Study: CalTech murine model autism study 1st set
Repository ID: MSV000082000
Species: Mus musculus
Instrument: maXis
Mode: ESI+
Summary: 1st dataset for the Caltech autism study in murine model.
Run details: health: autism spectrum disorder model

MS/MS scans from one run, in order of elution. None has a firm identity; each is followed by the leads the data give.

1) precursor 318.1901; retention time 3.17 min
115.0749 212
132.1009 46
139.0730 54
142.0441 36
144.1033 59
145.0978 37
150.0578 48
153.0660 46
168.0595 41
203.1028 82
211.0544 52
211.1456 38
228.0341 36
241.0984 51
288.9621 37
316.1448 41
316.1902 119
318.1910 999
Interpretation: Best ion formula, uncertain: C15H28NO6+. The call may need more than this one scan.

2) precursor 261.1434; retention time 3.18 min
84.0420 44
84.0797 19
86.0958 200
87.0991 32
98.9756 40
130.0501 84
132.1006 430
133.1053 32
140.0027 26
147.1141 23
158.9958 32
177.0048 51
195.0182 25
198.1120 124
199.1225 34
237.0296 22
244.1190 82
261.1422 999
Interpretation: Tentatively gamma-Glutamylleucine, CC(C)CC(NC(=O)CCC(N)C(=O)O)C(=O)O or a related isomer (C11H20N2O5, [M+H]+). Class: Carboxylic acids and derivatives. A better scan would help confirm this.
Annotated peaks: 84.0797 C5H10N+; 86.0958 C5H12N+; 130.0501 C5H8NO3+; 132.1006 C6H14NO2+; 198.1120 C10H16NO3+; 261.1422 C11H21N2O5+ precursor
Chance of each structure for C11H20N2O5 [M+H]+: gamma-Glutamylleucine, CC(C)CC(NC(=O)CCC(N)C(=O)O)C(=O)O 29%; gamma-Glu-Ile, CCC(C)C(NC(=O)CCC(N)C(=O)O)C(=O)O 19%; 2-[[(4S)-4-amino-4-carboxybutanoyl]amino]hexanoic acid, CCCCC(NC(=O)CCC(N)C(=O)O)C(=O)O 7%; something else 45%

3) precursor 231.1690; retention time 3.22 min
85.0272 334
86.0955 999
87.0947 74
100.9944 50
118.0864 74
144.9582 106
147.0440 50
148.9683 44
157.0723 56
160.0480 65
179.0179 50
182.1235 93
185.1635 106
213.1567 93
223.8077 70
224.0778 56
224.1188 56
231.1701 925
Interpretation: C11H23N2O3+; most likely C11H22N2O3 as [M+H]+. No structure assigned. Class: Carboxylic acids and derivatives.
Annotated peaks: 85.0272 C4H5O2+; 86.0955 C5H12N+; 118.0864 C5H12NO2+; 185.1635 C10H21N2O+; 213.1567 C11H21N2O2+; 231.1701 C11H23N2O3+ precursor
Chance of each structure for C11H22N2O3 [M+H]+: H-Ile-Val-OH, CCC(C)C(N)C(=O)NC(C(=O)O)C(C)C 10%; something else 90%

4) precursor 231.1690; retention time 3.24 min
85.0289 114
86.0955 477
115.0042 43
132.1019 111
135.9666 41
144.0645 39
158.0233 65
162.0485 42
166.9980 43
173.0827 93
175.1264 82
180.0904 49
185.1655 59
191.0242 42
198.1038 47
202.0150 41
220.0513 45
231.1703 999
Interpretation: C11H23N2O3+; most likely C11H22N2O3 as [M+H]+. No structure assigned. Class: Carboxylic acids and derivatives.
Annotated peaks: 85.0289 C4H5O2+; 86.0955 C5H12N+; 132.1019 C6H14NO2+; 144.0645 C6H10NO3+; 231.1703 C11H23N2O3+ precursor

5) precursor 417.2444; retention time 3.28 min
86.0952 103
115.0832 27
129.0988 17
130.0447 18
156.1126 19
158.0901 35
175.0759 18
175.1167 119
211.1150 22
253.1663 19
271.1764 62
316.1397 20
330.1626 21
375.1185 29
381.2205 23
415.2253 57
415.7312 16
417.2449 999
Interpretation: Best ion formula, uncertain: C17H33N6O6+.
Annotated peaks: 86.0952 C5H12N+; 156.1126 C7H14N3O+; 175.1167 C6H15N4O2+; 211.1150 C8H19O6+; 253.1663 C14H23NO3+•; 330.1626 C14H24N3O6+; 381.2205 C17H29N6O4+; 417.2449 C17H33N6O6+ precursor
Chance of each structure for C17H32N6O6 [M+H]+: CC(C)CC(NC(=O)CCC(N)C(=O)O)C(=O)NC(CCCN=C(N)N)C(=O)O 19%; glutamylisoleucylarginine, CCC(C)C(NC(=O)C(N)CCC(=O)O)C(=O)NC(CCCN=C(N)N)C(=O)O 7%; leucylglutamylarginine, CC(C)CC(N)C(=O)NC(CCC(=O)O)C(=O)NC(CCCN=C(N)N)C(=O)O 6%; glutamylleucylarginine, CC(C)CC(NC(=O)C(N)CCC(=O)O)C(=O)NC(CCCN=C(N)N)C(=O)O 4%; something else 64%

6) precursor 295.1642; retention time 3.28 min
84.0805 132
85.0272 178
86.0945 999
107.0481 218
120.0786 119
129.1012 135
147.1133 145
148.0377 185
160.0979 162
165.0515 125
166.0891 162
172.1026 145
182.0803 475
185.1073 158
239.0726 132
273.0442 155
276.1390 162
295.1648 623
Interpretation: Best ion formula, uncertain: C15H23N2O4+. A better scan would help confirm this.

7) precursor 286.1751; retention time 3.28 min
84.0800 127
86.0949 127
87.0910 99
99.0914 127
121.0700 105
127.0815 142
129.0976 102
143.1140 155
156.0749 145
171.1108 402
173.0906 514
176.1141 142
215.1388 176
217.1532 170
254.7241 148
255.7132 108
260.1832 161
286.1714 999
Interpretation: By mass alone: 99.0914 C5H11N2+, 87.0910 C4H11N2+, 86.0949 C5H12N+, 84.0800 C5H10N+. Commonly read as 86.0949 (leucine or isoleucine immonium), 84.0800 (lysine or pipecolate immonium), though other structures fit. Candidate ion formulas, none certain: C13H24N3O4+ (score 0.22, explains 56%).

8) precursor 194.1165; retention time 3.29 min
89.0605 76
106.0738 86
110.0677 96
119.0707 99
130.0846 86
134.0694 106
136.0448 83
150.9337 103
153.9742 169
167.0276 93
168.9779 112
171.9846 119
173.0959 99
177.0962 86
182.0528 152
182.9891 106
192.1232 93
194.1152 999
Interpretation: Best ion formula, uncertain: C11H16NO2+.

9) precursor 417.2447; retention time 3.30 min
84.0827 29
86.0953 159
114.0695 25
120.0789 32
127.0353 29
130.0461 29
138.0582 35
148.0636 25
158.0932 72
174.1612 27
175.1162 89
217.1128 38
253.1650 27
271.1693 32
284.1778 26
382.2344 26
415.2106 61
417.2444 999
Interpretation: Best ion formula, uncertain: C17H33N6O6+.

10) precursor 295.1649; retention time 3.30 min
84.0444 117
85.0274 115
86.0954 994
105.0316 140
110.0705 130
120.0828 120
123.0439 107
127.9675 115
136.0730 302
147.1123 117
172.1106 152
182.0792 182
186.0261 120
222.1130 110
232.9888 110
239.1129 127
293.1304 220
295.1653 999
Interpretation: Tentatively Ile-Tyr, CCC(C)C(N)C(=O)NC(Cc1ccc(O)cc1)C(=O)O or a related isomer (C15H22N2O4, [M+H]+). Class: Carboxylic acids and derivatives.
Annotated peaks: 84.0444 C4H6NO+; 85.0274 C4H5O2+; 86.0954 C5H12N+; 105.0316 C7H5O+; 123.0439 C7H7O2+; 147.1123 C6H15N2O2+; 172.1106 C12H14N+; 182.0792 C9H12NO3+; 222.1130 C15H14N2+•; 239.1129 C12H17NO4+•; 295.1653 C15H23N2O4+ precursor
Chance of each structure for C15H22N2O4 [M+H]+: H-Leu-Tyr-OH, CC(C)CC(N)C(=O)NC(Cc1ccc(O)cc1)C(=O)O 14%; Ile-Tyr, CCC(C)C(N)C(=O)NC(Cc1ccc(O)cc1)C(=O)O 14%; something else 72%

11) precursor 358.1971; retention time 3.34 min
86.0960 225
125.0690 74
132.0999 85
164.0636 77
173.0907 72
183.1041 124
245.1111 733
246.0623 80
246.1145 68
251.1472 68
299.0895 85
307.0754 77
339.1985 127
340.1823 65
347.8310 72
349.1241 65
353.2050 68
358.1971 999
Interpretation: Best ion formula, uncertain: C16H28N3O6+. A better scan would help confirm this.
Annotated peaks: 86.0960 C5H12N+; 125.0690 C6H9N2O+; 132.0999 C6H14NO2+; 173.0907 C7H13N2O3+; 183.1041 C13H13N+•; 245.1111 C10H17N2O5+; 251.1472 C11H23O6+; 340.1823 C16H26N3O5+; 358.1971 C16H28N3O6+ precursor
Chance of each structure for C16H27N3O6 [M+H]+: Ile-Pro-Glu, CCC(C)C(N)C(=O)N1CCCC1C(=O)NC(CCC(=O)O)C(=O)O 12%; Leu-Pro-Glu, CC(C)CC(N)C(=O)N1CCCC1C(=O)NC(CCC(=O)O)C(=O)O 12%; Ile-Glu-Pro, CCC(C)C(N)C(=O)NC(CCC(=O)O)C(=O)N1CCCC1C(=O)O 4%; something else 72%

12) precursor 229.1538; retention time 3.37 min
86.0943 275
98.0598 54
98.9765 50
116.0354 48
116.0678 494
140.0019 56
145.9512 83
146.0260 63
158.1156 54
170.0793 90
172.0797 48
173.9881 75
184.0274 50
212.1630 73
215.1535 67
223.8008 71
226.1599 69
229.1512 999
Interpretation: C11H21N2O3+; most likely C11H20N2O3 as [M+H]+. No structure assigned.

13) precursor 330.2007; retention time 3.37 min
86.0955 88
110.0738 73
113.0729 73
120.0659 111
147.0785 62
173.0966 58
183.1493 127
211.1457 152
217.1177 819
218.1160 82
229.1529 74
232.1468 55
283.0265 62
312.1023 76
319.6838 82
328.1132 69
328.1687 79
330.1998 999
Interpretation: C15H28N3O5+; most likely C15H27N3O5 as [M+H]+. No structure assigned.
Annotated peaks: 86.0955 C5H12N+; 147.0785 C10H11O+; 217.1177 C9H17N2O4+; 218.1160 C13H16NO2+; 229.1529 C11H21N2O3+; 330.1998 C15H28N3O5+ precursor
Chance of each structure for C15H27N3O5 [M+H]+: Ile-Pro-Thr, CCC(C)C(N)C(=O)N1CCCC1C(=O)NC(C(=O)O)C(C)O 31%; Leu-Pro-Thr, CC(C)CC(N)C(=O)N1CCCC1C(=O)NC(C(=O)O)C(C)O 14%; CCC(C)C(N)C(=O)N1CCCC1C(=O)NC(CO)C(=O)OC (in silico) 4%; something else 51%

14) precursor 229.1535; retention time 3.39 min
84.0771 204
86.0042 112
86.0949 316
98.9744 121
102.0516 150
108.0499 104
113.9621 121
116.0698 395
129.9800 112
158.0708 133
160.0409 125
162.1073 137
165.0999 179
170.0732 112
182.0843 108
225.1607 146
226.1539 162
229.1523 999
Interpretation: Best ion formula, uncertain: C11H21N2O3+. A better scan would help confirm this.

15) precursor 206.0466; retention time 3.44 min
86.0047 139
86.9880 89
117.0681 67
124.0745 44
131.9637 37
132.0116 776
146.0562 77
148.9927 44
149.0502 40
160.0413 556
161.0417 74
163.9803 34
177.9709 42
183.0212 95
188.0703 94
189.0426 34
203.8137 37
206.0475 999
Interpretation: C7H12NO4S+; most likely C7H11NO4S as [M+H]+. No structure assigned.
